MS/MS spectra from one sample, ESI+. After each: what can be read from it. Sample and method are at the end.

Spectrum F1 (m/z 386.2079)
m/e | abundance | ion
369.1827 | 100.0 | C19H30O5P+
313.1204 | 89.7 | C15H22O5P+
386.2099 | 11.8 | C19H33NO5P+ precursor
257.0577 | 8.8 | C11H14O5P+
83.0504 | 5.3 | 
175.0152 | 4.8 | C6H8O4P+
227.0459 | 2.6 | 
Call: Best ion formula, uncertain: C19H33NO5P+. Estimated probability 0.57. Retention 0.8 min.

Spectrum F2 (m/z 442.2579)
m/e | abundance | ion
442.2589 | 100.0 | C26H36NO5+ precursor
119.0856 | 30.3 | C9H11+
397.2014 | 25.0 | C24H29O5+
263.1277 | 9.6 | C15H19O4+
439.1964 | 5.6 | 
135.0805 | 4.8 | C9H11O+
133.0639 | 1.9 | C9H9O+
217.1220 | 1.8 | C14H17O2+
247.1333 | 1.7 | C15H19O3+
425.3117 | 1.6 | 
199.1115 | 1.6 | C14H15O+
207.1018 | 1.3 | C12H15O3+
159.1173 | 0.9 | 
129.0540 | 0.9 | 
117.0697 | 0.8 | 
157.1010 | 0.7 | 
149.0957 | 0.7 | 
171.1149 | 0.6 | 
Call: Best ion formula, uncertain: C26H36NO5+. Estimated probability 0.56. Retention 0.9 min.

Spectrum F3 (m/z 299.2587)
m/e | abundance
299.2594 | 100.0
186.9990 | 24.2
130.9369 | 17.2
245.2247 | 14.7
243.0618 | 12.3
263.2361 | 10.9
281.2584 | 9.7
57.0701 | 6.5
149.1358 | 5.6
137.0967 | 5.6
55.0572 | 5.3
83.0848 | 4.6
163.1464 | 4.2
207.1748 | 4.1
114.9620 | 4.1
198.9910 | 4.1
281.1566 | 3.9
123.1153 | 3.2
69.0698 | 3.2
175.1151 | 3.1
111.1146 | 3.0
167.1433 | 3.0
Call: Ion formula C18H35O3+; adduct and structure open. Retention 1.0 min.

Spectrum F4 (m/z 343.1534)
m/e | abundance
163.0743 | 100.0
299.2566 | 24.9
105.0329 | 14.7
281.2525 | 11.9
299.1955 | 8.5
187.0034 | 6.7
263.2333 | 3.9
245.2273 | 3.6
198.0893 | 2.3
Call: [M+H]+ of C20H22O5; best candidate, uncertain: Di(propylene glycol) dibenzoate, CC(COCC(C)OC(=O)c1ccccc1)OC(=O)c1ccccc1. Retention 1.0 min.

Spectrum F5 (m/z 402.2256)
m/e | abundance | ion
133.0644 | 100.0 | C9H9O+
251.1276 | 53.2 | C14H19O4+
385.2005 | 13.8 | C23H29O5+
343.1306 | 6.4 | 
399.1916 | 4.4 | 
402.2257 | 4.1 | C23H32NO5+ precursor
235.1329 | 3.2 | 
Call: Best ion formula, uncertain: C23H32NO5+. Estimated probability 0.67. Retention 1.0 min.

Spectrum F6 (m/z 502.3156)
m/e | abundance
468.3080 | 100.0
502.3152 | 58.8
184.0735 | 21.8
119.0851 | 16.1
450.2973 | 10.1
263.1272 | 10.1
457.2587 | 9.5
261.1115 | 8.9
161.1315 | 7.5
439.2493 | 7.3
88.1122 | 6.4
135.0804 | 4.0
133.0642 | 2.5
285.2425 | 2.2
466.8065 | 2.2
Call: Low-mass fragments fit 119.0851 C9H11+, 88.1122 C5H14N+. Retention 1.0 min.

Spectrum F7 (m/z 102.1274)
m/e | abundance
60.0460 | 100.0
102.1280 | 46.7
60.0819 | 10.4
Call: Best ion formula, uncertain: C6H16N+. Retention 1.1 min.

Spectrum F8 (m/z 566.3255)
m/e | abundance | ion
494.3250 | 100.0 | C24H49NO7P+
566.3231 | 68.2 | C28H50NNaO7P+ precursor
184.0729 | 38.7 | 
507.2501 | 17.6 | C25H41NaO7P+
476.3147 | 11.9 | C24H47NO6P+
146.9802 | 4.2 | 
383.2556 | 3.7 | 
361.2769 | 3.0 | 
Call: Likely the lipid LPC 20:4 (C28H50NO7P, [M+Na]+). Estimated probability 0.79. Retention 1.1 min.

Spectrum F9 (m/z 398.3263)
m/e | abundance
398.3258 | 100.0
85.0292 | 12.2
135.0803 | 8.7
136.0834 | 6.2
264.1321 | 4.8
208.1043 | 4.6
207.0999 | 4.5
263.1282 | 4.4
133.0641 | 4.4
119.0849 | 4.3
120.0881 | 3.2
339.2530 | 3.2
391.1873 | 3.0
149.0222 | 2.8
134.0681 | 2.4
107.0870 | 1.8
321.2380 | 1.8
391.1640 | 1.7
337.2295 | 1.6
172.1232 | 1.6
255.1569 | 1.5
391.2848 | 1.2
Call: Best ion formula, uncertain: C23H44NO4+. Retention 1.1 min.

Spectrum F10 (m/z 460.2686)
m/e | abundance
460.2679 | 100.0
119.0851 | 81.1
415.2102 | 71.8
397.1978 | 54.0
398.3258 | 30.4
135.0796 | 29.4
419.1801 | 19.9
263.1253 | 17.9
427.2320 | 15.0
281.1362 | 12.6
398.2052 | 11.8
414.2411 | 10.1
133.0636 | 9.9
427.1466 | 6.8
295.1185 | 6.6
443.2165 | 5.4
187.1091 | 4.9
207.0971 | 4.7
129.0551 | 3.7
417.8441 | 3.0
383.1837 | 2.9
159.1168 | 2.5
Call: Precursor loses C2H7N to 415.2102. Low-mass fragments fit 119.0851 C9H11+. Retention 1.1 min.

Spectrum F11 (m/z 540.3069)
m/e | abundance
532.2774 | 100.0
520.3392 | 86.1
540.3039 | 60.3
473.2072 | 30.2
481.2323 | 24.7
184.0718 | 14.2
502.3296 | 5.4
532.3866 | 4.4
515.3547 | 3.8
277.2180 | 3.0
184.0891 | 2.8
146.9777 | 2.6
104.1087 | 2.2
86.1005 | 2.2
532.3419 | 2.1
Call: Best ion formula, uncertain: C26H48NNaO7P+. Much of the strong signal is not assigned to this ion. Retention 1.1 min.

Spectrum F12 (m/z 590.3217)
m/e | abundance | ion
590.3210 | 100.0 | C30H50NNaO7P+ precursor
531.2470 | 38.1 | C27H41NaO7P+
542.3206 | 22.6 | 
483.2470 | 6.8 | C23H41NaO7P+
407.2540 | 5.0 | 
146.9811 | 4.3 | C2H5NaO4P+
385.2730 | 2.6 | 
337.2732 | 2.1 | 
104.1075 | 1.1 | 
525.1716 | 0.8 | 
Call: A weak lead: LPC 22:6, C30H50NO7P, [M+Na]+. Estimated probability 0.61. Retention 1.2 min.

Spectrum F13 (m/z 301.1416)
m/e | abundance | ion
149.0230 | 100.0 | C8H5O3+
301.1411 | 28.0 | C16H22NaO4+ precursor
279.1586 | 13.6 | 
274.2730 | 7.2 | 
279.0935 | 5.3 | 
209.0775 | 4.7 | C9H14NaO4+
195.0163 | 4.3 | 
205.0821 | 3.9 | 
219.0533 | 3.8 | 
167.0322 | 3.4 | 
223.0955 | 2.6 | 
191.0717 | 2.6 | 
121.0272 | 2.3 | 
177.0583 | 2.2 | 
Call: Likely formula C16H22O4 ([M+Na]+, ion C16H22NaO4+). Likely class: Benzene and substituted derivatives. This scan alone may not settle the call. Estimated probability 0.88. Retention 1.2 min.
Structure candidates for C16H22O4 [M+Na]+, most likely first: Dibutyl phthalate, CCCCOC(=O)c1ccccc1C(=O)OCCCC: 0.30; Dibutyl terephthalate, CCCCOC(=O)c1ccc(C(=O)OCCCC)cc1: 0.14; Diisobutyl phthalate, CC(C)COC(=O)c1ccccc1C(=O)OCC(C)C: 0.11; dibutyl benzene-1,3-dicarboxylate, CCCCOC(=O)c1cccc(C(=O)OCCCC)c1: 0.03; something else: 0.42

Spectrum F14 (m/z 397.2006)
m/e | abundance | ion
397.2009 | 100.0 | C24H29O5+ precursor
135.0792 | 35.8 | 
207.1005 | 30.7 | C12H15O3+
263.1277 | 25.8 | C15H19O4+
133.0643 | 22.9 | C9H9O+
119.0848 | 21.2 | C9H11+
199.1120 | 8.3 | C14H15O+
107.0859 | 7.8 | C8H11+
149.0955 | 6.4 | C10H13O+
101.0241 | 4.6 | C4H5O3+
145.1007 | 4.3 | C11H13+
171.1154 | 3.9 | 
157.1003 | 3.9 | C12H13+
217.1237 | 3.5 | C14H17O2+
129.0538 | 3.4 | C6H9O3+
133.1004 | 3.3 | C10H13+
161.0955 | 2.5 | C11H13O+
95.0493 | 2.3 | C6H7O+
173.0969 | 2.0 | C12H13O+
111.0437 | 2.0 | C6H7O2+
83.0490 | 1.7 | C5H7O+
301.1412 | 1.4 | 
Call: Best ion formula, uncertain: C24H29O5+. Estimated probability 0.58. Retention 1.2 min.
Structure candidates for C24H30O6 [M+H-H2O]+, most likely first: Dimethyldibenzylidene sorbitol, Cc1ccc(C2OC3COC(c4ccc(C)c(C)c4)OC3C(C(O)CO)O2)cc1C: 0.10; Cc1cc(C)cc(C2OC3COC(c4cc(C)cc(C)c4)OC3C(C(O)CO)O2)c1: 0.03; something else: 0.87

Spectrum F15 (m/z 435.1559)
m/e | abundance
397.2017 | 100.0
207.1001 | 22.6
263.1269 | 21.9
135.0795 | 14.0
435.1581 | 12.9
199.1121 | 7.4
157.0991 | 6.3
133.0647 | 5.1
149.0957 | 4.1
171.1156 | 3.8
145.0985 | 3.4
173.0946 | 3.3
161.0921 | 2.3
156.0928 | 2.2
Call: Best ion formula, uncertain: C22H28O7P+. May be an in-source fragment. Much of the strong signal is not assigned to this ion. Retention 1.2 min.

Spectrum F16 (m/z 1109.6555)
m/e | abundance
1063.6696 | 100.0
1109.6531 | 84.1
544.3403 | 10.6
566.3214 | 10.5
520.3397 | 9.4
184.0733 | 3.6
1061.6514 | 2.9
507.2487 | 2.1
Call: Ion formula C56H100N2NaO14P2+; adduct and structure open. Another ion of the same compound would help confirm this. Retention 1.2 min.

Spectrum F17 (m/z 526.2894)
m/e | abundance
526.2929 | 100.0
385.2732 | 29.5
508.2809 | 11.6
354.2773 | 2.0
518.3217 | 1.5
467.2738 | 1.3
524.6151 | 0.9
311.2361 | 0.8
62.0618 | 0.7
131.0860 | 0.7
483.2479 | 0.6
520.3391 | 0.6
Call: Candidate ion formulas, none certain: C27H41N3NaO6+ 0.27; C29H40N3O6+ 0.08. Retention 1.3 min.

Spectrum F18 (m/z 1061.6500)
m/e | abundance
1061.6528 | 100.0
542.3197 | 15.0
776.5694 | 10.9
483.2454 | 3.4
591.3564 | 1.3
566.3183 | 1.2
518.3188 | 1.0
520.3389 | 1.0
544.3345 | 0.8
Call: Best ion formula, uncertain: C52H100N2NaO14P2+. Another ion of the same compound would help confirm this. Retention 1.4 min.

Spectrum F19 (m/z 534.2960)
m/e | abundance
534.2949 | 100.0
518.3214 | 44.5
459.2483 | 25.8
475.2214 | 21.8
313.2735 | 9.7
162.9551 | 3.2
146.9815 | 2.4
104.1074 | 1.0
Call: Best ion formula, uncertain: C24H50KNO7P+. This scan alone may not settle the call. Retention 1.5 min.

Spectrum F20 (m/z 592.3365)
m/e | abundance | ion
592.3367 | 100.0 | C30H52NNaO7P+ precursor
533.2621 | 41.0 | C27H43NaO7P+
496.3381 | 17.1 | 
409.2715 | 3.9 | 
184.0724 | 3.6 | 
146.9806 | 3.4 | 
387.2882 | 2.7 | 
554.3953 | 1.9 | 
534.2952 | 1.3 | 
104.1073 | 1.2 | 
478.3310 | 1.0 | 
Call: A weak lead: LPC 22:5, C30H52NO7P, [M+Na]+. Estimated probability 0.64. Retention 1.5 min.

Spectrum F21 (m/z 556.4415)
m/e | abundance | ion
556.4415 | 100.0 | C28H62NO9+ precursor
546.3555 | 54.2 | 
371.2276 | 35.9 | C16H35O9+
184.0735 | 15.8 | C9H12O4+•
133.0856 | 9.6 | C6H13O3+
528.3444 | 6.3 | 
177.1108 | 4.8 | 
539.4153 | 4.2 | C28H59O9+
89.0607 | 3.5 | C4H9O2+
498.3439 | 2.6 | 
283.1738 | 1.7 | 
327.1989 | 1.4 | 
Call: Ion formula C28H62NO9+; adduct and structure open. Likely class: Organooxygen compounds. Estimated probability 0.98. Retention 1.6 min.

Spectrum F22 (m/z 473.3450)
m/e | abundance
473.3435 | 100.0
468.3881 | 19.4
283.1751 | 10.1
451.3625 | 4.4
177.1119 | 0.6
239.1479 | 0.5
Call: Best ion formula, uncertain: C24H50NaO7+. Retention 1.7 min.

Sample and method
Organism or sample type: Mus musculus
Study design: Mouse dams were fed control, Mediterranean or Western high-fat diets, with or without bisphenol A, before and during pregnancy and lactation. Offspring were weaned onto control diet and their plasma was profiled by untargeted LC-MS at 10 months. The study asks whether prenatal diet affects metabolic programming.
Preparation in this study: Plasma from 10-month-old offspring analysed by untargeted QTOF LC-MS; pooled plasma, experiment pool and lipid standard runs included.
Material: plasma
Treatment: maternal Western high-fat diet, no BPA
Time: 10 months
Data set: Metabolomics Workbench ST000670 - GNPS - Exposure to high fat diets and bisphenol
